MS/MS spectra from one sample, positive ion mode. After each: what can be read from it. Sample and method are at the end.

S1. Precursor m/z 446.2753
156.102; 1000 C8H14NO2+,
128.071; 121,
212.165; 110 C12H22NO2+,
346.223; 42 C17H32NO6+ (C5H8O2 lost),
112.112; 40,
130.123; 23
Result: Tentative composition C22H40NO8+. A better scan would help confirm this. tR 9.5 min.

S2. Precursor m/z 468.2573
156.102; 1000 C8H14NO2+,
468.257; 602 C22H39NNaO8+ (precursor),
128.071; 162 C6H10NO2+,
212.165; 62 C12H22NO2+,
257.100; 59 C10H18NaO6+
Result: Tentative composition C22H39NNaO8+. Another ion of the same compound would help confirm this. tR 9.5 min.

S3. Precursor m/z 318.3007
113.060; 1000 C6H9O2+,
318.302; 663 C18H40NO3+ (precursor),
270.279; 207 C17H36NO+ (CH4O2 lost),
269.139; 130,
209.117; 111,
177.091; 95,
241.144; 92,
149.096; 88,
163.076; 83,
181.123; 82,
237.112; 82,
107.086; 74 C8H11+,
88.076; 47 C4H10NO+,
135.081; 46
Result: Tentative composition C18H40NO3+. tR 9.5 min.

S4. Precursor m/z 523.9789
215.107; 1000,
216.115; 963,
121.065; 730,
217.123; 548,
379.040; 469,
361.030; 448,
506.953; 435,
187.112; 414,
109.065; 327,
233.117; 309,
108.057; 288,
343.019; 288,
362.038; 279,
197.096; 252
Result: Precursor loses NH3 to 506.953. Fragments with one fitting formula: 121.065 C8H9O+, 109.065 C7H9O+. Tentative formulas, best first: C16H19BrN3O8S2+ (score 0.35, explains 100%). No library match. tR 9.6 min.

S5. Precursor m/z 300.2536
200.165; 1000 C11H22NO2+ (C6H12O lost),
259.128; 699,
282.279; 292,
183.138; 183 C11H19O2+ (C6H15NO lost),
147.117; 178 C11H15+ (C6H19NO3 lost),
165.128; 159 C11H17O+ (C6H17NO2 lost),
201.149; 132 C11H21O3+ (C6H13N lost),
85.065; 127 C5H9O+,
81.070; 111 C6H9+,
95.086; 83 C7H11+,
184.170; 45 C11H22NO+ (C6H12O2 lost),
100.076; 40 C5H10NO+,
163.076; 31,
105.070; 31
Result: Tentative composition C17H34NO3+. tR 9.6 min.

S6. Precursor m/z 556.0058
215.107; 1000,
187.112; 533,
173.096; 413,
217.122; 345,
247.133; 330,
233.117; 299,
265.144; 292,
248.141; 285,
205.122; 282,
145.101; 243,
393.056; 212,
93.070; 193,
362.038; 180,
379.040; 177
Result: Fragments with one fitting formula: 145.101 C11H13+, 93.070 C7H9+. No formula scored well. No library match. tR 9.6 min.

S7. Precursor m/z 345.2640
277.216; 1000 C18H29O2+ (CH8O3 lost),
200.165; 677,
121.101; 598 C9H13+,
309.243; 479 C19H33O3+ (2 H2O lost),
139.112; 461 C9H15O+,
295.227; 450 C18H31O3+ (CH6O2 lost),
95.086; 394 C7H11+,
217.143; 339 C11H21O4+ (C8H16O lost),
165.128; 331 C11H17O+ (C8H20O4 lost),
113.096; 317 C7H13O+,
93.070; 317 C7H9+,
81.070; 308 C6H9+,
183.138; 297 C11H19O2+ (C8H18O3 lost),
107.085; 279 C8H11+
Result: A weak lead: FA 18:1;O3 methyl ester, C19H36O5, [M+H]+. tR 9.7 min.

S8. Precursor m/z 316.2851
88.076; 1000 C4H10NO+,
106.086; 765 C4H12NO2+,
156.102; 544 C8H14NO2+ (C10H24O lost),
255.232; 351 C16H31O2+ (C2H7NO lost),
316.288; 256 C18H38NO3+ (precursor),
216.123; 171,
128.071; 165 C6H10NO2+ (C12H28O lost),
142.086; 93 C7H12NO2+ (C11H26O lost),
112.112; 71 C7H14N+,
85.101; 53 C6H13+,
207.081; 52,
95.086; 43 C7H11+,
239.107; 41,
298.311; 38
Result: [M+H]+ of C18H37NO3; a weak lead is N,N-bis(2-hydroxyethyl)tetradecanamide, CCCCCCCCCCCCCC(=O)N(CCO)CCO or something close to it. Class: Fatty Acyls. tR 9.7 min.
Structure candidates for C18H37NO3 [M+H]+, most likely first: N,N-bis(2-hydroxyethyl)tetradecanamide, CCCCCCCCCCCCCC(=O)N(CCO)CCO 60% | none of these 40%

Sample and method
Source given for the study: environmental samples
Acquired on: Q Exactive
Setting: coral reef
Material: reef water dissolved organic matter
Project: Moorea2021 Diel PearlJam Recharge
Tags: Coral reefs, DOM
Repository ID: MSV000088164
